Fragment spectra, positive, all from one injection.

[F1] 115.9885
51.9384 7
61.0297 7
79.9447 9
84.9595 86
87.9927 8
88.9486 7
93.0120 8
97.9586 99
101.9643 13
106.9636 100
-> Reads as inorganic or metal-containing ion. Eluted at 24.8 min.

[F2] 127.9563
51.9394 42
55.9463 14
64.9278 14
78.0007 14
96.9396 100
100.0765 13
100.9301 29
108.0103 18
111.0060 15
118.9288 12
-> Reads as inorganic or metal-containing ion. Eluted at 19.2 min.

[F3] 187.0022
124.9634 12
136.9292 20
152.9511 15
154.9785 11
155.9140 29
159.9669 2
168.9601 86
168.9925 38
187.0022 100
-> Reads as inorganic or metal-containing ion. Eluted at 24.8 min.

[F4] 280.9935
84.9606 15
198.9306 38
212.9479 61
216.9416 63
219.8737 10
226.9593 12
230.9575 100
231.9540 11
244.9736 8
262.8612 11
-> Reads as inorganic or metal-containing ion. Eluted at 18.9 min.

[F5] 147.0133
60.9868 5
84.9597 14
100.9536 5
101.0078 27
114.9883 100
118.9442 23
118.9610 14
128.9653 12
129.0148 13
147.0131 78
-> Reads as inorganic or metal-containing ion. Eluted at 23.9 min.

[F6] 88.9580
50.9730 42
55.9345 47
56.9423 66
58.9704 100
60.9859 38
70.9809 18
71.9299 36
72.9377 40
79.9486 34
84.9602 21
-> Reads as inorganic or metal-containing ion. Eluted at 19.2 min.

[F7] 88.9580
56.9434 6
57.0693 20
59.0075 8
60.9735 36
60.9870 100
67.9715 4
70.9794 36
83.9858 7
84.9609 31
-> Reads as inorganic or metal-containing ion. Eluted at 24.8 min.

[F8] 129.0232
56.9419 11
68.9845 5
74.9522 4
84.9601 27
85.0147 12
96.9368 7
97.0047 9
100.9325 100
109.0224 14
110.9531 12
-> Reads as inorganic or metal-containing ion. Eluted at 19.5 min.

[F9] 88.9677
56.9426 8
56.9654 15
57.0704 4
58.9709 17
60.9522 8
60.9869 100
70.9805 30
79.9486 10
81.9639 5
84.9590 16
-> Reads as inorganic or metal-containing ion. Eluted at 23.8 min.

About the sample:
Organism or sample type: Mus musculus
Acquired on: 6545 Q-TOF LC/MS
This injection: latitude and longitude as deposited: 40.00 N, 83.02 W; treatment: ARDS, engineered EVs (IL4); material: bronchoalveolar lavage fluid; extract: chloroform-methanol-water (1:3:1); health: ARDS
Data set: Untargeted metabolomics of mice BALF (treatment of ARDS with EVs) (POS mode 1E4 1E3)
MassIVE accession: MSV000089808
